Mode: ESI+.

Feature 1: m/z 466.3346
98.983 ... 20 H4O4P+
111.115 ... 8
142.026 ... 9 C2H9NO4P+
155.012 ... 21
173.020 ... 27 C3H10O6P+
423.286 ... 100 C21H44O6P+ (C2H5N lost)
424.288 ... 27
448.318 ... 45 C23H47NO5P+ (H2O lost)
449.319 ... 17
466.329 ... 100 C23H49NO6P+ precursor
Annotation: Ion C23H49NO6P+, likely [M+H]+ of C23H48NO6P; structure open. Likely class: Glycerophospholipids. Confidence 0.96. Elutes at 9.5 min.

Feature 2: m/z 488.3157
222.902 ... 5
365.303 ... 10
371.955 ... 5
421.942 ... 5
427.256 ... 13 C21H41NaO5P+ (C2H7NO lost)
445.267 ... 49 C21H43NaO6P+ (C2H5N lost)
446.271 ... 16
447.278 ... 6
451.550 ... 6
488.312 ... 100 C23H48NNaO6P+ precursor
Annotation: Tentatively the lipid LPE O-18:1 (C23H48NO6P, [M+Na]+). Confidence 0.57. Elutes at 9.5 min.

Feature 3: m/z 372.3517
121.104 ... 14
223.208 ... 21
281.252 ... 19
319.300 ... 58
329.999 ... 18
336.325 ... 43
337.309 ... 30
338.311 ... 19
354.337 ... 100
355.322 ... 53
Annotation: Tentative composition C22H46NO3+. A better scan would help confirm this. Elutes at 9.7 min.

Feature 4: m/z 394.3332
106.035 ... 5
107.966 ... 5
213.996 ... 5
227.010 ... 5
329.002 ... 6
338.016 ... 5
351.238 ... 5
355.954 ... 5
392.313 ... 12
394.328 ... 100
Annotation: Tentative composition C22H45NNaO3+. Another ion of the same compound would help confirm this. Elutes at 9.7 min.

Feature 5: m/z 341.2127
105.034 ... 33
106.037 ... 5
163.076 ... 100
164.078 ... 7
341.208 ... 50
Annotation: Tentative composition C22H29O3+. Elutes at 9.7 min.

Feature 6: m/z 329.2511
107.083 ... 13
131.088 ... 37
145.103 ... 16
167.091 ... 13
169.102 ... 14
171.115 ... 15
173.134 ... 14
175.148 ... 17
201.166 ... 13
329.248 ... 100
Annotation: Tentative composition C22H33O2+. A better scan would help confirm this. Elutes at 11.7 min.

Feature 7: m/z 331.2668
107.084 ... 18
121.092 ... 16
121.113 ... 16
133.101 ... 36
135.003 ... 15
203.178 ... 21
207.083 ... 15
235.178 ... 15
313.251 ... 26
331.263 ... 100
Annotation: Tentative composition C22H35O2+. A better scan would help confirm this. Much of the strong signal is not assigned to this ion. Elutes at 12.0 min.

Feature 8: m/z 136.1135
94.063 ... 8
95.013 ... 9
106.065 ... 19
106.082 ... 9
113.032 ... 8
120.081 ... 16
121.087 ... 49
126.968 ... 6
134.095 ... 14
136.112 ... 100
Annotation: Composition C9H14N+; not identified further. Elutes at 12.0 min.

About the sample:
Species: Actinomyces naeslundii
Mass spectrometer: maXis
Study design: Oral bacterial isolate Actinomyces naeslundii was grown anaerobically in SHI medium and sampled at several time points to profile secreted peptidic small molecules by LC-MS/MS. The design compares extracts at different growth times, with two replicates each.
Run details: medium: SHI medium; material: bacterial culture extract
Study: Actinomyces naeslundi oral isolate
MassIVE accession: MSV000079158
